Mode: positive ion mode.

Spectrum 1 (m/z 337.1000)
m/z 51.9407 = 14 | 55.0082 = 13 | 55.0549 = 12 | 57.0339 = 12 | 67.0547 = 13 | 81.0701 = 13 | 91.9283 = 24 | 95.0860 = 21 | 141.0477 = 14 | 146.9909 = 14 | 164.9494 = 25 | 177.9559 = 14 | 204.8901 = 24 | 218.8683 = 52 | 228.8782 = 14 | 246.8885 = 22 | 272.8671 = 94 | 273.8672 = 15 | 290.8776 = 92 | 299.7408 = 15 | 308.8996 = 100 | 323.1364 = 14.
Low-mass fragments fit 95.0860 C7H11+, 81.0701 C6H9+, 67.0547 C5H7+, 57.0339 C3H5O+, 55.0549 C4H7+. Retention 11.8 min.

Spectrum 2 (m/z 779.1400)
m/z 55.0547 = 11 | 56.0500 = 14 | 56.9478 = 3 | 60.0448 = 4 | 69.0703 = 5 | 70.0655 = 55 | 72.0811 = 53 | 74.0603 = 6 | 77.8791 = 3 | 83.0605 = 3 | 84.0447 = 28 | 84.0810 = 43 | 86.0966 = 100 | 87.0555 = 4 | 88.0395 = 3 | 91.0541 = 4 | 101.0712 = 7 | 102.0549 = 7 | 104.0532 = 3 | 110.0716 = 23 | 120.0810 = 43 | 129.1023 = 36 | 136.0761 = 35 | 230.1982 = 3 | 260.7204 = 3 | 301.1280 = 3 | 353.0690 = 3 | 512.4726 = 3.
Low-mass fragments fit 136.0761 C8H10NO+, 129.1023 C6H13N2O+, 120.0810 C8H10N+, 110.0716 C5H8N3+, 102.0549 C4H8NO2+, 101.0712 C4H9N2O+, 86.0966 C5H12N+, 84.0810 C5H10N+, 84.0447 C4H6NO+, 74.0603 C3H8NO+, 72.0811 C4H10N+, 70.0655 C4H8N+, 56.0500 C3H6N+, 55.0547 C4H7+. Retention 4.9 min.

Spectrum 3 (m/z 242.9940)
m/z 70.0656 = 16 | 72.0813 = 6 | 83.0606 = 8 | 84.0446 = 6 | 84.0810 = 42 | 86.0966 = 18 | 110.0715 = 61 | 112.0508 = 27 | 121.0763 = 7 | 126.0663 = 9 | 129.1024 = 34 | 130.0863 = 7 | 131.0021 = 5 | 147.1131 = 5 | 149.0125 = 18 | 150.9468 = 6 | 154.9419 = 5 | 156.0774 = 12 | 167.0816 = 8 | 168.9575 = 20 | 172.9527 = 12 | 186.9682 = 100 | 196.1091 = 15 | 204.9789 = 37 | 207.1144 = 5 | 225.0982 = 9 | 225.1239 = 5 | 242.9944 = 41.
Unassigned. Retention 0.3 min.

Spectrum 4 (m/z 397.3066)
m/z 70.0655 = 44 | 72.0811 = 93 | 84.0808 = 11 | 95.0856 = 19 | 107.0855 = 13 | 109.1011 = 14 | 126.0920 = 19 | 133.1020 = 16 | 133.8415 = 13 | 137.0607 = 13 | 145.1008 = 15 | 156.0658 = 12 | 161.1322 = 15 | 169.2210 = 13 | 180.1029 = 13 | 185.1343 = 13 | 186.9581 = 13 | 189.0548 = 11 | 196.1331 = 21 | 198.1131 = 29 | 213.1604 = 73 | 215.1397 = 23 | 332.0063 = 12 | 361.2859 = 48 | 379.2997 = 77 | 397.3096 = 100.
Ion formula probably C22H41N2O4+. This ion alone may not settle the call. Retention 4.3 min.
Assigned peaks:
- 397.3096: precursor
- 361.2859: C22H37N2O2+ loss of 2 H2O
- 215.1397: C10H19N2O3+ loss of C12H22O
- 213.1604: C11H21N2O2+ loss of C11H20O2
- 198.1131: C10H16NO3+ loss of C12H25NO
- 196.1331: C11H18NO2+
- 189.0548: C11H9O3+
- 180.1029: C10H14NO2+
- 161.1322: C12H17+
- 156.0658: C7H10NO3+
- 145.1008: C11H13+
- 137.0607: C8H9O2+
- 133.1020: C10H13+
- 126.0920: C7H12NO+
- 109.1011: C8H13+
- 107.0855: C8H11+
- 95.0856: C7H11+
- 84.0808: C5H10N+
- 72.0811: C4H10N+
- 70.0655: C4H8N+

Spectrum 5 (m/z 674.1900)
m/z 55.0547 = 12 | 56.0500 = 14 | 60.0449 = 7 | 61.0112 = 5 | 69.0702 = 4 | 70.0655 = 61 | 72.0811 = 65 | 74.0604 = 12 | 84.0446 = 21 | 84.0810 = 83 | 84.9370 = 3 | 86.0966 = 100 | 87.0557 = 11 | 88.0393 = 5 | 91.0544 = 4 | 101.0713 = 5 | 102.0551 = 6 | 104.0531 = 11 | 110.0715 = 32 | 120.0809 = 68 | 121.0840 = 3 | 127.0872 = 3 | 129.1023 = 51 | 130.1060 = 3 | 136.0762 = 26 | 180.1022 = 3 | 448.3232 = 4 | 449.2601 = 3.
Low-mass fragments fit 136.0762 C8H10NO+, 129.1023 C6H13N2O+, 120.0809 C8H10N+, 110.0715 C5H8N3+, 102.0551 C4H8NO2+, 101.0713 C4H9N2O+, 88.0393 C3H6NO2+, 87.0557 C3H7N2O+, 86.0966 C5H12N+, 84.0810 C5H10N+, 84.0446 C4H6NO+, 74.0604 C3H8NO+, 72.0811 C4H10N+, 70.0655 C4H8N+, 60.0449 C2H6NO+, 56.0500 C3H6N+, 55.0547 C4H7+. Retention 4.4 min.

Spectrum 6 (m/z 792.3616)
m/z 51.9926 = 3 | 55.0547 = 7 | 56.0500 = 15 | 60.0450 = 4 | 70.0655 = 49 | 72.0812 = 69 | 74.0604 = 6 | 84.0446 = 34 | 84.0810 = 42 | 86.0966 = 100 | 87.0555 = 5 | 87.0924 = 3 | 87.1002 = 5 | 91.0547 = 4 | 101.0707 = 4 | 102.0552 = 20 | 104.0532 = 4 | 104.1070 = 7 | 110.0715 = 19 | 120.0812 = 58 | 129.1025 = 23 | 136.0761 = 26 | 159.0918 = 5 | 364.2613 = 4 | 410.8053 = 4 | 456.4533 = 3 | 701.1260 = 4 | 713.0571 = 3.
Low-mass fragments fit 136.0761 C8H10NO+, 129.1025 C6H13N2O+, 120.0812 C8H10N+, 110.0715 C5H8N3+, 104.1070 C5H14NO+, 102.0552 C4H8NO2+, 87.0555 C3H7N2O+, 86.0966 C5H12N+, 84.0810 C5H10N+, 84.0446 C4H6NO+, 74.0604 C3H8NO+, 72.0812 C4H10N+, 70.0655 C4H8N+, 56.0500 C3H6N+, 55.0547 C4H7+. Retention 5.5 min.

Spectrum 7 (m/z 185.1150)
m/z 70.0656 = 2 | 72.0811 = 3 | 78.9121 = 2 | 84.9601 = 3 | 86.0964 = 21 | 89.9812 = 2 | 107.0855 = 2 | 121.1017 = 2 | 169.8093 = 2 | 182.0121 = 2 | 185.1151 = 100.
Not annotated. Retention 3.6 min.

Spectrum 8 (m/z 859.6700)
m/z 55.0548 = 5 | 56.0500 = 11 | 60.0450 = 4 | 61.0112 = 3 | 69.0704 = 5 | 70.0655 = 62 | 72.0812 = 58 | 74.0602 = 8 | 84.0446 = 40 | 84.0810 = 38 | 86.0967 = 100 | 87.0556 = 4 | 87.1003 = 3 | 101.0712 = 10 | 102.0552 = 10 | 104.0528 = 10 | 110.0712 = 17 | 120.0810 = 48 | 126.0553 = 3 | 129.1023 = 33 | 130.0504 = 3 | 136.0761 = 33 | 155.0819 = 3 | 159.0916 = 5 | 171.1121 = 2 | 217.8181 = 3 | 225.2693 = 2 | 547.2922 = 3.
Low-mass fragments fit 136.0761 C8H10NO+, 129.1023 C6H13N2O+, 120.0810 C8H10N+, 110.0712 C5H8N3+, 102.0552 C4H8NO2+, 101.0712 C4H9N2O+, 86.0967 C5H12N+, 84.0810 C5H10N+, 84.0446 C4H6NO+, 74.0602 C3H8NO+, 72.0812 C4H10N+, 70.0655 C4H8N+, 69.0704 C5H9+, 56.0500 C3H6N+. Retention 4.9 min.

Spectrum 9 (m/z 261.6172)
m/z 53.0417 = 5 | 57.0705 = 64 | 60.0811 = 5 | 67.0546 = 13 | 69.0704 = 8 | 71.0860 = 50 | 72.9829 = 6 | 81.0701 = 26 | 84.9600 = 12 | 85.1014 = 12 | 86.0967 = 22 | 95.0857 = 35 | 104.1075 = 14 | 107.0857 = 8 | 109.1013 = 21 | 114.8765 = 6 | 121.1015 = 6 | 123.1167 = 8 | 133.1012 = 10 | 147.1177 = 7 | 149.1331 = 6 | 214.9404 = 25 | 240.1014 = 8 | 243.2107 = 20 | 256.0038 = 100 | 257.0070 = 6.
Low-mass fragments fit 60.0811 C3H10N+, 57.0705 C4H9+. Retention 5.6 min.

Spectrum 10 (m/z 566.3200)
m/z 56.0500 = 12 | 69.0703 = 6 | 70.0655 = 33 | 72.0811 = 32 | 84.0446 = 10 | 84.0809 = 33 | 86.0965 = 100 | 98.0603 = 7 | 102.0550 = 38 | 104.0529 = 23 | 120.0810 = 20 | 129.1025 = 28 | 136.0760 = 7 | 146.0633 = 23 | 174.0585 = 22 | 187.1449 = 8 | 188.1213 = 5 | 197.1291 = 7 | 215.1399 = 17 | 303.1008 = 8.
Low-mass fragments fit 136.0760 C8H10NO+, 129.1025 C6H13N2O+, 120.0810 C8H10N+, 102.0550 C4H8NO2+, 98.0603 C5H8NO+, 86.0965 C5H12N+, 84.0809 C5H10N+, 84.0446 C4H6NO+, 72.0811 C4H10N+, 70.0655 C4H8N+, 69.0703 C5H9+, 56.0500 C3H6N+. Retention 4.5 min.

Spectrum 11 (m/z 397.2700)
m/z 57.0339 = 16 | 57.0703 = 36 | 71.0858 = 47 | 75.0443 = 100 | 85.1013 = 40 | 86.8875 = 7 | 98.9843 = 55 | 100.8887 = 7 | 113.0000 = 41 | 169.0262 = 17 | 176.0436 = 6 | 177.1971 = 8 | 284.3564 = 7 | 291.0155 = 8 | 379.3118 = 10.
Likely the lipid LPA O-16:0 (C19H41O6P, [M+H]+). Retention 7.2 min.
Assigned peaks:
- 169.0262: C4H10O5P+
- 113.0000: CH6O4P+
- 98.9843: H4O4P+
- 85.1013: C6H13+
- 75.0443: C3H7O2+
- 71.0858: C5H11+
- 57.0703: C4H9+
- 57.0339: C3H5O+

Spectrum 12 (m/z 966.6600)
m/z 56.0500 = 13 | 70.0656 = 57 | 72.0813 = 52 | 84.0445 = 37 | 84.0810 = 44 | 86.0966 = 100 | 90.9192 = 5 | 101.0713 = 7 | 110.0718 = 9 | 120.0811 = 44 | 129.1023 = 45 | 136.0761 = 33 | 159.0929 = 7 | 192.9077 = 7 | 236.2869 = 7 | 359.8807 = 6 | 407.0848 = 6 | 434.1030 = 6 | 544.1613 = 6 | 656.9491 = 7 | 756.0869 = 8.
Low-mass fragments fit 136.0761 C8H10NO+, 129.1023 C6H13N2O+, 120.0811 C8H10N+, 101.0713 C4H9N2O+, 86.0966 C5H12N+, 84.0810 C5H10N+, 84.0445 C4H6NO+, 72.0813 C4H10N+, 70.0656 C4H8N+, 56.0500 C3H6N+. Retention 5.6 min.

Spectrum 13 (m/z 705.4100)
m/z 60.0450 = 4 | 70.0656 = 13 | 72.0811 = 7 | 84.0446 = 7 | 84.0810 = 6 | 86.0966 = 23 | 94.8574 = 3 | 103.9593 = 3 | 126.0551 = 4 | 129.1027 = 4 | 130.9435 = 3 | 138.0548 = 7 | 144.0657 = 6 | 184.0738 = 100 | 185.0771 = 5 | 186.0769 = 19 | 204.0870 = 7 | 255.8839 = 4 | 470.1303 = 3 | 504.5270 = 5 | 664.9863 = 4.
Low-mass fragments fit 144.0657 C6H10NO3+, 86.0966 C5H12N+, 84.0810 C5H10N+, 84.0446 C4H6NO+, 72.0811 C4H10N+, 70.0656 C4H8N+. Retention 11.9 min.

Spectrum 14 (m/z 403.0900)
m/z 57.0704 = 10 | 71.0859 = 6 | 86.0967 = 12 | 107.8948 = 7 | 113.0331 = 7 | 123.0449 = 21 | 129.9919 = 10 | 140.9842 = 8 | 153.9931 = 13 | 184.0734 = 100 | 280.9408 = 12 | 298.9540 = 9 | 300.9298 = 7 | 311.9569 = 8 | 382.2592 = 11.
Low-mass fragments fit 123.0449 C7H7O2+, 86.0967 C5H12N+, 71.0859 C5H11+, 57.0704 C4H9+. Retention 8.4 min.

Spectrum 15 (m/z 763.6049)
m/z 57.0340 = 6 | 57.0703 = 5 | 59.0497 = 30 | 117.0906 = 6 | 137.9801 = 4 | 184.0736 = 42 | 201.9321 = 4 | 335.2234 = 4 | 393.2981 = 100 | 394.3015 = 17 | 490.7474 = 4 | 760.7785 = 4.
Low-mass fragments fit 59.0497 C3H7O+, 57.0340 C3H5O+. Retention 9.0 min.

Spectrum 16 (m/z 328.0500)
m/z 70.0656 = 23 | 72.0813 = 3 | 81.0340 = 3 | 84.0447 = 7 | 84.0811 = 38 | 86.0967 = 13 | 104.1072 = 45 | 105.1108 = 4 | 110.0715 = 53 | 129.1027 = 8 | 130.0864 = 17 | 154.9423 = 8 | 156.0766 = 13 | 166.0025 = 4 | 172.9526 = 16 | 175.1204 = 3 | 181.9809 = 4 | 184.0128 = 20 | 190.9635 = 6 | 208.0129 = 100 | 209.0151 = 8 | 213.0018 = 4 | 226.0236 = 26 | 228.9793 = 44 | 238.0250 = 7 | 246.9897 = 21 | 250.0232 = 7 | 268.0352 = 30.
Low-mass fragments fit 110.0715 C5H8N3+, 104.1072 C5H14NO+, 86.0967 C5H12N+, 84.0811 C5H10N+, 84.0447 C4H6NO+, 70.0656 C4H8N+. Retention 0.3 min.

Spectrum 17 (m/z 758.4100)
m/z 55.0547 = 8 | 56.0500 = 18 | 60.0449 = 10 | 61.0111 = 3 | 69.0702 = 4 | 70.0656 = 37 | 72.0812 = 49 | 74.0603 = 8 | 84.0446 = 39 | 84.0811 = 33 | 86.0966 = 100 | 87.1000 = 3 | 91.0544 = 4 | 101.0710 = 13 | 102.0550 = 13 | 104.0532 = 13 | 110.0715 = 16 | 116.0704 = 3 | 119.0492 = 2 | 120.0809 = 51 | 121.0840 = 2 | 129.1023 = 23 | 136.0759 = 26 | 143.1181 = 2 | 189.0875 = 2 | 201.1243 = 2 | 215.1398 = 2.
Low-mass fragments fit 136.0759 C8H10NO+, 129.1023 C6H13N2O+, 120.0809 C8H10N+, 110.0715 C5H8N3+, 102.0550 C4H8NO2+, 101.0710 C4H9N2O+, 86.0966 C5H12N+, 84.0811 C5H10N+, 84.0446 C4H6NO+, 74.0603 C3H8NO+, 72.0812 C4H10N+, 70.0656 C4H8N+, 60.0449 C2H6NO+, 56.0500 C3H6N+, 55.0547 C4H7+. Retention 5.0 min.

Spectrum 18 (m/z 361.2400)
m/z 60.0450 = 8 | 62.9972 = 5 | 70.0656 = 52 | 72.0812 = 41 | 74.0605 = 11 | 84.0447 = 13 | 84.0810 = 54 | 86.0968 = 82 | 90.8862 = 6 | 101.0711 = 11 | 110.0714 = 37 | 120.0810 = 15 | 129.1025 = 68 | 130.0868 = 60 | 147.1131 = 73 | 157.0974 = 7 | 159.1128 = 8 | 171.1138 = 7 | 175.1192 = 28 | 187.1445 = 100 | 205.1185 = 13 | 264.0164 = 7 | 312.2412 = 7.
Low-mass fragments fit 157.0974 C7H13N2O2+, 147.1131 C6H15N2O2+, 130.0868 C6H12NO2+, 129.1025 C6H13N2O+, 120.0810 C8H10N+, 110.0714 C5H8N3+, 101.0711 C4H9N2O+, 86.0968 C5H12N+, 84.0810 C5H10N+, 84.0447 C4H6NO+, 74.0605 C3H8NO+, 72.0812 C4H10N+, 70.0656 C4H8N+, 60.0450 C2H6NO+. Retention 1.5 min.

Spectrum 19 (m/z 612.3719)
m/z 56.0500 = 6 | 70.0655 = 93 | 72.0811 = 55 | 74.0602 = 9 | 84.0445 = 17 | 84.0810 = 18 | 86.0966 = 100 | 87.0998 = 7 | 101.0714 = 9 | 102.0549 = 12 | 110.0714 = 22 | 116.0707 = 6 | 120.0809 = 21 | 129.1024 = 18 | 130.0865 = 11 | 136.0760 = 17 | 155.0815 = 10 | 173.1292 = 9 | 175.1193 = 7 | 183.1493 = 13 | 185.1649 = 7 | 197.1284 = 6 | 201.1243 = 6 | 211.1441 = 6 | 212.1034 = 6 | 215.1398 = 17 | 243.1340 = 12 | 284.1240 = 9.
Ion formula probably C28H50N7O8+. This scan alone may not settle the call. Retention 3.2 min.
Assigned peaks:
- 284.1240: C12H18N3O5+
- 243.1340: C11H19N2O4+
- 215.1398: C10H19N2O3+
- 212.1034: C9H14N3O3+
- 211.1441: C11H19N2O2+
- 201.1243: C9H17N2O3+
- 197.1284: C10H17N2O2+
- 185.1649: C10H21N2O+
- 183.1493: C10H19N2O+
- 175.1193: C6H15N4O2+
- 173.1292: C8H17N2O2+
- 155.0815: C7H11N2O2+
- 136.0760: C8H10NO+
- 130.0865: C6H12NO2+
- 129.1024: C6H13N2O+
- 120.0809: C8H10N+
- 116.0707: C5H10NO2+
- 110.0714: C5H8N3+
- 102.0549: C4H8NO2+
- 101.0714: C4H9N2O+
- 86.0966: C5H12N+
- 84.0810: C5H10N+
- 84.0445: C4H6NO+
- 74.0602: C3H8NO+
- 72.0811: C4H10N+
- 70.0655: C4H8N+
- 56.0500: C3H6N+

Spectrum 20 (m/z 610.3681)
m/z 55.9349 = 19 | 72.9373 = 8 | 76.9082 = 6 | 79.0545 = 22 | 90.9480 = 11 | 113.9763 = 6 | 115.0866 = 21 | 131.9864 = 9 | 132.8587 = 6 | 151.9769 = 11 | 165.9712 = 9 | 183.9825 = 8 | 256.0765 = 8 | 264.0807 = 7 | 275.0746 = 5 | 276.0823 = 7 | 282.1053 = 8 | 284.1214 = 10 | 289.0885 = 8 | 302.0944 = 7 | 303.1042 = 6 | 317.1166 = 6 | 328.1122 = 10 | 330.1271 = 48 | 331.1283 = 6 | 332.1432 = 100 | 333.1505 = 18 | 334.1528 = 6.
Low-mass fragments fit 115.0866 C5H11N2O+, 79.0545 C6H7+. Retention 7.5 min.

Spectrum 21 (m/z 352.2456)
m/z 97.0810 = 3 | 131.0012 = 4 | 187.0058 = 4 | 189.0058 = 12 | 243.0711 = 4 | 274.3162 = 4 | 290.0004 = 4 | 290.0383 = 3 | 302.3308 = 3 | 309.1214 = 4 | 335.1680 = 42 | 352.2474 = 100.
The ion is C18H35NNaO4+. This ion alone may not settle the call. Retention 6.5 min.

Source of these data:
Organism or sample type: Mus musculus
MS platform: Q Exactive
Preparation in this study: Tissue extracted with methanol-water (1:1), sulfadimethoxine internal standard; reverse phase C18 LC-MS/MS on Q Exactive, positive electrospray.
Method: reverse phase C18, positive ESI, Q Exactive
Extract: methanol-water (1:1)
Material: colon
Study: ABX 3D Mouse Plates 1-16
Tags: 3DMouse
